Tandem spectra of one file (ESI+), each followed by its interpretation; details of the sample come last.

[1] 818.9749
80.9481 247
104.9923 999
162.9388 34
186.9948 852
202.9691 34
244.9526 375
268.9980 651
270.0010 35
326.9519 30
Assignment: Probably not a sample metabolite as such: salt cluster ion, C18H27O18ClNa11+.

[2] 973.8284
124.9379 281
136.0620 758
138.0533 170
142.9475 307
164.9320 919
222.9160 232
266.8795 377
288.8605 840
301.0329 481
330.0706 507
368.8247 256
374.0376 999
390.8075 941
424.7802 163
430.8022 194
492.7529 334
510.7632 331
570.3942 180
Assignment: Best ion formula, uncertain: C56H114N2O8P+. Much of the strong signal is not assigned to this ion.

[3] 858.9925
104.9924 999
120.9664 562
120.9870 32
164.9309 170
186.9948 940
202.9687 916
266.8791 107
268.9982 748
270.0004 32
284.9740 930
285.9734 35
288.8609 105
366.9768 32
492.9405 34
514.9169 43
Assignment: Probably not a sample metabolite as such: salt cluster ion, C20H30O20Na10K+.

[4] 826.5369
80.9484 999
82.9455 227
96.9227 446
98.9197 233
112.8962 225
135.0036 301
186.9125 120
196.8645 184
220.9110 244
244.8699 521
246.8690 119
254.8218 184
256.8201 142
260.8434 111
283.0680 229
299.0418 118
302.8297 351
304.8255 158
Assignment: Best ion formula, uncertain: C48H77NO8P+. Much of the strong signal is not assigned to this ion.

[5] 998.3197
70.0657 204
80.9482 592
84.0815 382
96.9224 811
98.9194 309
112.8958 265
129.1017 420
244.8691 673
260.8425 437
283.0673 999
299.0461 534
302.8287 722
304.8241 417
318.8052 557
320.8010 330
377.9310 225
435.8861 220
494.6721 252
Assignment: Small ions: 84.0815 C5H10N+, 70.0657 C4H8N+.

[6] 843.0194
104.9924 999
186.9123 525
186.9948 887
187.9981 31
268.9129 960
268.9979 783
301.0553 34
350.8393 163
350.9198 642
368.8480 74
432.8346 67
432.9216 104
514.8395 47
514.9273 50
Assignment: Probably not a sample metabolite as such: salt cluster ion, C20H30O20Na11+.

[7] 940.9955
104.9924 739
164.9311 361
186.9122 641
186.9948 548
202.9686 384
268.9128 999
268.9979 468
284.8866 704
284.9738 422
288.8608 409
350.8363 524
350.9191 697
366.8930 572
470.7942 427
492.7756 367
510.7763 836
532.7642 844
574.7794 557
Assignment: Probably not a sample metabolite as such: salt cluster ion, C20H33O24PNa11+. A better scan would help confirm this.

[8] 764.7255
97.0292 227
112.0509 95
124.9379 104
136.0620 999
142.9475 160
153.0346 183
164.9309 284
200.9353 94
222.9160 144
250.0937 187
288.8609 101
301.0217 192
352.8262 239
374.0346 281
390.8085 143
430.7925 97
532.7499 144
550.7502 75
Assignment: Small ions: 136.0620 C5H6N5+, 97.0292 C5H5O2+.

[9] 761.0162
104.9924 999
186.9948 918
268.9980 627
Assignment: Probably not a sample metabolite as such: salt cluster ion, C18H27O18Na10+.

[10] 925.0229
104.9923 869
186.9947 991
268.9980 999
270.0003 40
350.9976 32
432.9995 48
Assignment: Probably not a sample metabolite as such: salt cluster ion, C22H33O22Na12+.

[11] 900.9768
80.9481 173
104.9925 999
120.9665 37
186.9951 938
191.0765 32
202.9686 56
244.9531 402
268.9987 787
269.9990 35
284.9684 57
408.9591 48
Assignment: Probably not a sample metabolite as such: salt cluster ion, C20H30O20ClNa12+.

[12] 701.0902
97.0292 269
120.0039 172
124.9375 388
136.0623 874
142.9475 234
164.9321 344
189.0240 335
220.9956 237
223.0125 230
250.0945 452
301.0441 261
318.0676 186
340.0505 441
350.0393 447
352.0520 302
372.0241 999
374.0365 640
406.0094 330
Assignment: Small ions: 97.0292 C5H5O2+.

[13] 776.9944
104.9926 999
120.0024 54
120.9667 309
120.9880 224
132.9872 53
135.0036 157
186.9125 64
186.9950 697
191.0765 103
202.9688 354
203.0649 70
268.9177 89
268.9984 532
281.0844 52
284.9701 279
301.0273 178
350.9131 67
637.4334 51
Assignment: Probably not a sample metabolite as such: salt cluster ion, C16H27O20PNa9+.

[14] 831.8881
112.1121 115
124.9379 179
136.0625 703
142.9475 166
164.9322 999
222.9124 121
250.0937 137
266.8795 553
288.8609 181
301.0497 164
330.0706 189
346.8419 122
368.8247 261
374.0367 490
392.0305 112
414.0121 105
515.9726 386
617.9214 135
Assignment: Small ions: 112.1121 C7H14N+.

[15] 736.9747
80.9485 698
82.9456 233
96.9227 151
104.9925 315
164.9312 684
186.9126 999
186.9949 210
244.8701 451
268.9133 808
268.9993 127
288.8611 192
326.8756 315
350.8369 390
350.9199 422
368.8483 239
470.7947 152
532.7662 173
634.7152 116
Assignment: Probably not a sample metabolite as such: salt cluster ion, C16H24O16ClNa10+. A better scan would help confirm this.

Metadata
Species named by the depositors: Rattus norvegicus
MS platform: Thermo Q Exactive HF-X Orbitrap
Method: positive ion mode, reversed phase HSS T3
Run details: chromatography: Reversed phase; ACQUITY UPLC HSS T3 (100 x 2.1mm,1.8um); material: Rat H9C2 cell line
Dataset: The metabolic effects of succinylation and desuccinylation of HADHB at lysine 292
